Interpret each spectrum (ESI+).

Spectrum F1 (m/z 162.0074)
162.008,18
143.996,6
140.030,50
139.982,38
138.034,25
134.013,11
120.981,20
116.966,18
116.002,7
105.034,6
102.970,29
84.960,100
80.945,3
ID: Reads as inorganic or metal-containing ion. (p = 0.80). RT = 4.2 min

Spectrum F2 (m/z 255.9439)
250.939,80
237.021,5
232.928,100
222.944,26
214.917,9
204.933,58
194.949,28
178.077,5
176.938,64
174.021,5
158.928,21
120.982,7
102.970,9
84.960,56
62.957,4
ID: Reads as inorganic or metal-containing ion. (p = 0.80). RT = 4.0 min

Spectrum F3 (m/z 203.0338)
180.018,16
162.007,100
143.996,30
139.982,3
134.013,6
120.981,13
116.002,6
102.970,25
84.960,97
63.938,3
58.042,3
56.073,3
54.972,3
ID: Reads as calcium adduct ion (CaC5H11N2O4+). (p = 0.66). RT = 4.1 min

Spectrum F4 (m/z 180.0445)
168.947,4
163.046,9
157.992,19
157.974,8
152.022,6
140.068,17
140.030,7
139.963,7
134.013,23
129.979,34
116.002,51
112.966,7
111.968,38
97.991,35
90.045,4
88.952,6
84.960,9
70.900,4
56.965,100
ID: Reads as calcium adduct ion (CaC6H10N3O+). (p = 0.52). RT = 4.2 min

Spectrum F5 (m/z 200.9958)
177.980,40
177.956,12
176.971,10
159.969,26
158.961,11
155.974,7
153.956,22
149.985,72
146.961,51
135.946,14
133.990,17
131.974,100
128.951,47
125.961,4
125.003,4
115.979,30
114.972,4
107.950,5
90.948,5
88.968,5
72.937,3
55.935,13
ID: Reads as inorganic or metal-containing ion. (p = 0.80). RT = 4.2 min

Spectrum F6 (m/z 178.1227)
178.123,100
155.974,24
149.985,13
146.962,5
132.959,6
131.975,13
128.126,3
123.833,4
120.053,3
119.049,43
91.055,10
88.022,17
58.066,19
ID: Composition C11H16NO+; not identified further. RT = 4.0 min

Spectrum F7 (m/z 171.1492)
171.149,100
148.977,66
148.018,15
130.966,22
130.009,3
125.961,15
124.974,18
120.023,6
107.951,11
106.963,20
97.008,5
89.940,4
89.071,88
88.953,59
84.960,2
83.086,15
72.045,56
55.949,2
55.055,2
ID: Likely formula C9H18N2O ([M+H]+, ion C9H19N2O+). RT = 4.2 min

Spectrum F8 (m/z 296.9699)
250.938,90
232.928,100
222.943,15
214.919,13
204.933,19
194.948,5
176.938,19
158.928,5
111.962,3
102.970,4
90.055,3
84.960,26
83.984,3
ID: Reads as inorganic or metal-containing ion. (p = 0.80). RT = 4.2 min

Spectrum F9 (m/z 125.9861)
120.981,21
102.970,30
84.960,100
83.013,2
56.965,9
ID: Reads as calcium adduct ion (CaC3H4NO2+). (p = 0.65). RT = 4.3 min

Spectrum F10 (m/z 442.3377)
340.866,3
321.196,3
284.851,3
233.175,5 [C12H25O4+]
230.766,3
175.133,11 [C9H19O3+]
121.891,2
117.091,40 [C6H13O2+]
115.874,2
102.971,2
101.044,2
59.050,100 [C3H7O+]
57.034,3
ID: Tentatively PPG (7), CC(O)COC(C)COC(C)COC(C)COC(C)COC(C)COC(C)CO (C21H44O8, [M+NH4]+). Class: Organooxygen compounds. (p = 0.60). RT = 4.2 min.
Ranked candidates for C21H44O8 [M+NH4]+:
- PPG (7), CC(O)COC(C)COC(C)COC(C)COC(C)COC(C)COC(C)CO: 0.60
- CC(O)COCC(C)OCC(C)OCC(C)OCC(C)OCC(C)OCC(C)O: 0.03
- not listed: 0.37

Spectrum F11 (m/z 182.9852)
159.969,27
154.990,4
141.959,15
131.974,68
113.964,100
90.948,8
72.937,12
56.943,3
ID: Reads as inorganic or metal-containing ion. (p = 0.80). RT = 4.0 min

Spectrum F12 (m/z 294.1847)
294.186,4 [C20H24NO+ precursor]
277.176,4
276.174,100 [C20H22N+ (loss of H2O)]
231.117,13 [C18H15+ (loss of C2H9NO)]
184.775,3
175.010,4
174.995,3
169.832,4
155.111,3
140.014,3
95.891,3
95.868,4
84.081,42 [C5H10N+]
77.961,3
58.066,97 [C3H8N+]
ID: Tentatively E-10-Hydroxyamitriptyline, CN(C)CCC=C1c2ccccc2CC(O)c2ccccc21 (C20H23NO, [M+H]+). Class: Dibenzocycloheptenes. (p = 0.69). RT = 4.0 min.
Ranked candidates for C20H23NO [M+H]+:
- E-10-Hydroxyamitriptyline, CN(C)CCC=C1c2ccccc2CC(O)c2ccccc21: 0.69
- CN(C)CCCC1(O)c2ccccc2C=Cc2ccccc21: 0.07
- not listed: 0.24

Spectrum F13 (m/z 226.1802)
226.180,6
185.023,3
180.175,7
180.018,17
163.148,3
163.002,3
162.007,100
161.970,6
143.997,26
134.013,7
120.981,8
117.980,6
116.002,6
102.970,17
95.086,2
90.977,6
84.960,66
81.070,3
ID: Best ion formula, uncertain: C13H24NO2+. This scan alone may not settle the call. Much of the strong signal is not assigned to this ion. RT = 4.4 min

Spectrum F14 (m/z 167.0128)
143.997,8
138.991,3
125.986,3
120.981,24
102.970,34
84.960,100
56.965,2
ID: Reads as inorganic or metal-containing ion. (p = 0.80). RT = 4.1 min

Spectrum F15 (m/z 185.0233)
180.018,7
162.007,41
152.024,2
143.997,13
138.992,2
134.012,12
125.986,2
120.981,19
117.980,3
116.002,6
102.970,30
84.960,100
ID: Reads as calcium adduct ion (CaC5H9N2O3+). (p = 0.93). RT = 4.1 min

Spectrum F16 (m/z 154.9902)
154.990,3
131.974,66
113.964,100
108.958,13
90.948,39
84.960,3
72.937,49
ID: Reads as inorganic or metal-containing ion. (p = 0.80). RT = 4.4 min

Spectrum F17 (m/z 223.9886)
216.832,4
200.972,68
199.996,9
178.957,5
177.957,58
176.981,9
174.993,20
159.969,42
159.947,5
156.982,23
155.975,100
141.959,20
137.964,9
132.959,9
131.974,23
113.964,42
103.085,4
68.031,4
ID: Reads as inorganic or metal-containing ion. (p = 0.80). RT = 4.2 min

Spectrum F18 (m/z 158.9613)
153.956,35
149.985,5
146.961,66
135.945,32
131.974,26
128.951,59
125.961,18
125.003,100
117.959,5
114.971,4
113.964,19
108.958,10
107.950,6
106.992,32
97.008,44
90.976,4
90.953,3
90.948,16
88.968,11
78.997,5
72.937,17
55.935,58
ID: Reads as inorganic or metal-containing ion. (p = 0.80). RT = 4.1 min

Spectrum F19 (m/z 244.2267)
244.227,44 [C14H30NO2+ precursor]
227.220,7
226.237,6
226.216,100 [C14H28NO+ (loss of H2O)]
226.181,38
180.175,12 [C12H22N+ (loss of C2H8O2)]
180.018,3
163.148,5 [C12H19+ (loss of C2H11NO2)]
162.007,23
143.998,4
120.015,3
111.925,3
107.880,3
100.076,15 [C5H10NO+]
86.060,7 [C4H8NO+]
84.984,4
84.960,4
83.085,3
57.070,3
ID: Best ion formula, uncertain: C14H30NO2+. This scan alone may not settle the call. (p = 0.75). RT = 4.4 min.
Ranked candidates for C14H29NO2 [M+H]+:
- 8-hydroxytetradecanamide, CCCCCCC(O)CCCCCCC(N)=O: 0.05
- 3-dehydrotetradecasphinganine, CCCCCCCCCCCC(=O)C(N)CO: 0.04
- not listed: 0.91

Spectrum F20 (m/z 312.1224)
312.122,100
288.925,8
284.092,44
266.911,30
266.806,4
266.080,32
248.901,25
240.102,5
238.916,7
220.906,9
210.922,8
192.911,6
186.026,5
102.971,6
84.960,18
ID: Composition C18H18NO4+; not identified further. RT = 4.3 min

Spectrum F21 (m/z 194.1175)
194.118,100 [C11H16NO2+ precursor]
136.048,1
135.044,56 [C8H7O2+ (loss of C3H9N)]
107.049,2 [C7H7O+ (loss of C4H9NO)]
58.066,16 [C3H8N+]
ID: Tentatively (4-carboxyphenyl)methyl-trimethylazanium, C[N+](C)(C)Cc1ccc(C(=O)O)cc1 (C11H16NO2, [M]+). (p = 0.58). RT = 4.1 min.
Ranked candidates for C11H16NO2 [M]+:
- (4-carboxyphenyl)methyl-trimethylazanium, C[N+](C)(C)Cc1ccc(C(=O)O)cc1: 0.58
- (3-carboxyphenyl)methyl-trimethylazanium, C[N+](C)(C)Cc1cccc(C(=O)O)c1: 0.06
- not listed: 0.36

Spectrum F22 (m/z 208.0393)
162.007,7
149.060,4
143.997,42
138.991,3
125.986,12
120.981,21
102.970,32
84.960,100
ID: Reads as calcium adduct ion (CaC7H10N3O2+). (p = 0.80). RT = 4.0 min

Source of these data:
Sample origin: Rattus norvegicus
MS platform: maXis
Method: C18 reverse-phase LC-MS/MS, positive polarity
Material: feces
Project: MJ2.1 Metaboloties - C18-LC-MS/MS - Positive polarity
Tags: MJ2.1 metabolites
